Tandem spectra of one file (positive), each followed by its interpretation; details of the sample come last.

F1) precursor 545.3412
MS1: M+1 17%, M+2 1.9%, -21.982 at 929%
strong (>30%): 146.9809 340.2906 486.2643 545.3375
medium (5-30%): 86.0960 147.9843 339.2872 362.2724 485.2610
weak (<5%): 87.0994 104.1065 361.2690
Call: The ion is C26H52NNaO7P+. The selected precursor is its M+1 isotope peak. RT 208 s. CE 27.

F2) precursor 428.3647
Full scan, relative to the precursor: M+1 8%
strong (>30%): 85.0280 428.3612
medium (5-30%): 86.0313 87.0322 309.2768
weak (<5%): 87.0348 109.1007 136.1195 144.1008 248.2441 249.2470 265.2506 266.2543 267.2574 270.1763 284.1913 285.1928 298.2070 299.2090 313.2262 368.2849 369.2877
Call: Best ion formula, uncertain: C25H48NO4+. The selected precursor is its M+2 isotope peak. RT 209 s. CE 27.

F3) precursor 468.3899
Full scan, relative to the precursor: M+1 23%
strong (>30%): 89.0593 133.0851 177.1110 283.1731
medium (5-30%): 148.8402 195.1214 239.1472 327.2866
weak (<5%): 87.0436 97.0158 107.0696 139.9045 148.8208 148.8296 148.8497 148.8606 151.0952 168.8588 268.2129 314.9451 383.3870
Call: Ion C24H54NO7+, likely [M+NH4]+ of C24H50O7; structure open. Class: Organooxygen compounds. RT 210 s. CE 27.
Peak formulas, by exact mass: m/z 195.1214 C8H19O5+; m/z 239.1472 C10H23O6+; m/z 283.1731 C12H27O7+
Ranked candidates for C24H50O7 [M+NH4]+: Hexaethylene glycol monododecyl ether, CCCCCCCCCCCCOCCOCCOCCOCCOCCOCCO, p=38%; CCCCCCCCCCC(C)OCCOCCOCCOCCOCCOCCO (in silico), p=5%; not listed, p=57%

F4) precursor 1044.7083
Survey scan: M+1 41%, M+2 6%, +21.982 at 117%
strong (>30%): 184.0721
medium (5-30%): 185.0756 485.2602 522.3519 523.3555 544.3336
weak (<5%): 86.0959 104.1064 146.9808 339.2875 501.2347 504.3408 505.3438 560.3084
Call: The ion is C52H105N2O14P2+. The selected precursor is its M+1 isotope peak. RT 211 s. CE 27.

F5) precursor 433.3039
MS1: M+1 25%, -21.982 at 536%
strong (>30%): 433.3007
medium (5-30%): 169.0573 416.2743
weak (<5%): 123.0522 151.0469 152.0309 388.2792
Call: Likely the lipid FA 18:1 amide of glutamine (C23H42N2O4, [M+Na]+). RT 211 s. CE 27.
Peak formulas, by exact mass: m/z 123.0522 C4H8N2NaO+; m/z 151.0469 C5H8N2NaO2+; m/z 152.0309 C5H7NNaO3+; m/z 169.0573 C5H10N2NaO3+; m/z 388.2792 C22H39NNaO3+ (CH3NO lost); m/z 416.2743 C23H39NNaO4+ (NH3 lost); m/z 433.3007 C23H42N2NaO4+ precursor

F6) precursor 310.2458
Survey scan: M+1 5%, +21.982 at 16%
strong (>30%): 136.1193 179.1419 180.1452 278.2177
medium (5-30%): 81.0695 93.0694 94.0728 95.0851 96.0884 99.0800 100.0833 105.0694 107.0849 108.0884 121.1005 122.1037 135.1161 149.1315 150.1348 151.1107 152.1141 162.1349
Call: The ion is C19H33O3+. The selected precursor is its M+1 isotope peak. RT 213 s. CE 27.

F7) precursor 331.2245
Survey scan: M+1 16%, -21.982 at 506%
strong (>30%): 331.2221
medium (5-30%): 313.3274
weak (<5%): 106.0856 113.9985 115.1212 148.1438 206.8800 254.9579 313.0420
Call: The ion is C19H32NaO3+. This ion alone may not settle the call. RT 213 s. CE 27.

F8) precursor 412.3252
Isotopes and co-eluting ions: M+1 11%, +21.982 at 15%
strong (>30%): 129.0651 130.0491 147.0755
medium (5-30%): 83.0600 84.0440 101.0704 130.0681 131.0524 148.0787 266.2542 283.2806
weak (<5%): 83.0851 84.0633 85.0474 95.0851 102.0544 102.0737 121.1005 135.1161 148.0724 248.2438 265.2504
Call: Ion C23H43N2O4+, likely [M+H]+ of C23H42N2O4; structure open. Class: Carboxylic acids and derivatives. The selected precursor is its M+1 isotope peak. RT 214 s. CE 27.

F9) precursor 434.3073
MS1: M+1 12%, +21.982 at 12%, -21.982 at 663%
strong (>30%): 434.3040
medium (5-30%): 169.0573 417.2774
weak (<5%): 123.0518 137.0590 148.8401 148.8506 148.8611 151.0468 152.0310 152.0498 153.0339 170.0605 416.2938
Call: A weak lead: FA 18:1 amide of glutamine, C23H42N2O4, [M+Na]+. The selected precursor is its M+1 isotope peak. RT 215 s. CE 27.

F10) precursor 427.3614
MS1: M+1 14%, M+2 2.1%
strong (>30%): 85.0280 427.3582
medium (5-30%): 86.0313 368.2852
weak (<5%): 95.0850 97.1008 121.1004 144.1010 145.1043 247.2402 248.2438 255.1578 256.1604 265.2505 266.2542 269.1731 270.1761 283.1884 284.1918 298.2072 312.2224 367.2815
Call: The ion is C25H48NO4+. Class: Fatty Acyls. The selected precursor is its M+1 isotope peak. RT 216 s. CE 27.

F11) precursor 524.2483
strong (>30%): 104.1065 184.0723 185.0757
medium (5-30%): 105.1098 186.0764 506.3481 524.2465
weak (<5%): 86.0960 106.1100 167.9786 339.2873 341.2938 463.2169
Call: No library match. No confident formula. Small ions: 104.1065 C5H14NO+. Possible markers: 104.1065 (choline). The spectrum may be mixed. RT 217 s. CE 27.

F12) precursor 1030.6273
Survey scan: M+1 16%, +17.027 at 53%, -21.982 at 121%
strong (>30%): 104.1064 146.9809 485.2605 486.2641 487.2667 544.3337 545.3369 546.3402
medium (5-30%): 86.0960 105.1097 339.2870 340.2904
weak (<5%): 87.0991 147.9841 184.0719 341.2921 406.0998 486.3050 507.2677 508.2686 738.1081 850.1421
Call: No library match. No confident formula. Small ions: 104.1064 C5H14NO+, 86.0960 C5H12N+. Possible markers: 104.1064 (choline). RT 218 s. CE 27.

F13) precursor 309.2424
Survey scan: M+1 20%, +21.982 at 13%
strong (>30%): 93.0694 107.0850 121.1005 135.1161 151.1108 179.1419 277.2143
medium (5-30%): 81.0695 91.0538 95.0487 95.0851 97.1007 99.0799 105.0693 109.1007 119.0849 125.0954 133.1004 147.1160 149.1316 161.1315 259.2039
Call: Likely the lipid FA 18:3;O methyl ester (C19H32O3, [M+H]+). RT 219 s. CE 27.
Peak formulas, by exact mass: m/z 81.0695 C6H9+; m/z 91.0538 C7H7+; m/z 93.0694 C7H9+; m/z 95.0487 C6H7O+; m/z 95.0851 C7H11+; m/z 97.1007 C7H13+; m/z 99.0799 C6H11O+; m/z 105.0693 C8H9+; m/z 107.0850 C8H11+; m/z 109.1007 C8H13+; m/z 119.0849 C9H11+; m/z 121.1005 C9H13+; m/z 125.0954 C8H13O+; m/z 133.1004 C10H13+; m/z 135.1161 C10H15+; m/z 147.1160 C11H15+; m/z 149.1316 C11H17+; m/z 151.1108 C10H15O+; m/z 161.1315 C12H17+; m/z 179.1419 C12H19O+; m/z 259.2039 C18H27O+ (CH6O2 lost); m/z 277.2143 C18H29O2+ (CH4O lost)

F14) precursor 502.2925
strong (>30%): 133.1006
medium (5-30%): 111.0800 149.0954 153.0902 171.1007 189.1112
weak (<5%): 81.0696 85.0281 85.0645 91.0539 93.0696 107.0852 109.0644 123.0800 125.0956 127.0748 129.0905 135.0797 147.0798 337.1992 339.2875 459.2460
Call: Ion C23H46NNaO7P+, likely [M+Na]+ of C23H46NO7P; structure open. A better scan would help confirm this. The spectrum may be mixed. RT 220 s. CE 27.
Peak formulas, by exact mass: m/z 111.0800 C7H11O+; m/z 133.1006 C10H13+; m/z 149.0954 C10H13O+; m/z 153.0902 C9H13O2+; m/z 171.1007 C9H15O3+; m/z 189.1112 C9H17O4+; m/z 459.2460 C21H41NaO7P+ (C2H5N lost)

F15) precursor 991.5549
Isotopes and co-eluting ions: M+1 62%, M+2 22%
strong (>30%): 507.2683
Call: [2M+Na]+ of C29H40O6, probably CCCc1ccc(C2OC(C(O)CO)C3OC(c4ccc(CCC)cc4)OC(CCC)C3O2)cc1. This ion alone may not settle the call. RT 220 s. CE 27.
Peak formulas, by exact mass: m/z 507.2683 C29H40NaO6+

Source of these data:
Organism or sample type: Helicoverpa armigera
Acquired on: Thermo Fusion Tribrid Orbitrap
Study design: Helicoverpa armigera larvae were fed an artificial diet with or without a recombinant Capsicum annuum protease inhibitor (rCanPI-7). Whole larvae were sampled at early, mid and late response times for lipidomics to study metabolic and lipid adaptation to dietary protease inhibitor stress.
Sample: medium: artificial diet; material: whole larvae; method: positive mode; treatment: artificial diet with rCanPI-7 protease inhibitor; time: early response (0.5-6 h)
Dataset: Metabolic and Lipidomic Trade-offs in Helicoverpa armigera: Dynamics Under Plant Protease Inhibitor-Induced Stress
